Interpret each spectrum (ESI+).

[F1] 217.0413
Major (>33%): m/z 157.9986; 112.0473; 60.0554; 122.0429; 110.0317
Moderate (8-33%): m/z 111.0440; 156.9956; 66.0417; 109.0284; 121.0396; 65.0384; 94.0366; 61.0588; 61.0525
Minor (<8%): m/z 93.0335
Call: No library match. Formula: undetermined. Small ions: 65.0384 C5H5+. Eluted at 1.6 min.

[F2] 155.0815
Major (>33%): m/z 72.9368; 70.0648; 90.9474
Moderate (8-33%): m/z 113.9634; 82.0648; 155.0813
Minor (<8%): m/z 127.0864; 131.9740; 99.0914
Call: The ion is C7H11N2O2+. Some main peaks are unassigned, so the spectrum may be mixed. Eluted at 1.6 min.

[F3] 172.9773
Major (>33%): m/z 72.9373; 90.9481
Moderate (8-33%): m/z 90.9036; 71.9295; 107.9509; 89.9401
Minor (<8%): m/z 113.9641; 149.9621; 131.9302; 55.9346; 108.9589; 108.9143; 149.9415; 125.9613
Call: Likely inorganic or metal-containing ion. Eluted at 2.0 min.

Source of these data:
Acquired on: Orbitrap ID-X
Run type: standard
Method: Orbitrap ID-X LC-MS/MS
Project: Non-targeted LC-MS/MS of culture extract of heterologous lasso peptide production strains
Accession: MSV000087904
